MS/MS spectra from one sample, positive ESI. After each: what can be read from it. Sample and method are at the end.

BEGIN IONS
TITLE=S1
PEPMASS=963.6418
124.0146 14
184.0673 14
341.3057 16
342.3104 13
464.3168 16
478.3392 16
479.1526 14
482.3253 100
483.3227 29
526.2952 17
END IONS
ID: Composition C46H97N2O14P2+; not identified further. This scan alone may not settle the call. Retention 7.4 min.

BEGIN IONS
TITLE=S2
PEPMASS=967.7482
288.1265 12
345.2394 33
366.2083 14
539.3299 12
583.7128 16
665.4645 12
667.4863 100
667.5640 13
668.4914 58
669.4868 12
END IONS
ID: Ion formula probably C55H104N2O9P+. Retention 7.7 min.

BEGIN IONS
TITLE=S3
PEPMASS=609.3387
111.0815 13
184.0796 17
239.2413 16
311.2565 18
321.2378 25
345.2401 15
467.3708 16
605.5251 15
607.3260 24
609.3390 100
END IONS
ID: Ion formula probably C34H50NaO8+. This ion alone may not settle the call. Retention 7.9 min.

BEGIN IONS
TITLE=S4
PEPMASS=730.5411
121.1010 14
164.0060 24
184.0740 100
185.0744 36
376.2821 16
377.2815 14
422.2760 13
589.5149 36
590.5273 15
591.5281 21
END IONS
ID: Fragment formulas: 590.5273 C34H73NO4P+, 184.0740 C5H15NO4P+, 121.1010 C9H13+. Ion formula probably C40H77NO8P+. Retention 8.0 min.

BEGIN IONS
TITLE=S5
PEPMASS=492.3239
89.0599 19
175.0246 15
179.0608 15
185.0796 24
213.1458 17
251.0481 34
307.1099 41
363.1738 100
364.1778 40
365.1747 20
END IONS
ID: Ion formula probably C28H47NO4P+. This ion alone may not settle the call. Retention 8.2 min.

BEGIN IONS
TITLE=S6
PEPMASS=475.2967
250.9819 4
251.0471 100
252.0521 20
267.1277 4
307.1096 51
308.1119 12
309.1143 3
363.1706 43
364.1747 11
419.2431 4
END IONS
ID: Ion formula probably C28H44O4P+. This scan alone may not settle the call. Retention 8.3 min.
Candidates for C28H43O4P [M+H]+, with the chance of each: CC(C)(C)CC(C)(C)c1ccc(OP(=O)(O)Oc2ccc(C(C)(C)CC(C)(C)C)cc2)cc1: 0.15; bis(4-tert-butylphenyl) 2-ethylhexyl phosphate, CCCCC(CC)COP(=O)(Oc1ccc(C(C)(C)C)cc1)Oc1ccc(C(C)(C)C)cc1: 0.13; none of these: 0.72

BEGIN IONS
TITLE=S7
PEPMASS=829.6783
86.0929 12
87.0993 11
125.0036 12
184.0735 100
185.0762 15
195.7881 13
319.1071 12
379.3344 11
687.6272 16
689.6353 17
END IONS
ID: C47H94N2O7P+; most likely C47H90NO7P as [M+NH4]+. No structure assigned. Retention 8.3 min.

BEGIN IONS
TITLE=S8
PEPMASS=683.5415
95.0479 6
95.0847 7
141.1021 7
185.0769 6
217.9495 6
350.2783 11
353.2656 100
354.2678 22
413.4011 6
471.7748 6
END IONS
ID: Ion formula probably C38H76NaO8+. This scan alone may not settle the call. Retention 8.4 min.

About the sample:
Source given for the study: Homo sapiens
MS platform: maXis
Preparation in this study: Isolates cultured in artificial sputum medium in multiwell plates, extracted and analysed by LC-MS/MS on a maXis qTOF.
Material: culture
Medium: artificial sputum medium
Study: CF Strains ASM Media
Tags: Cystic Fibrosis, isolates, pathogen
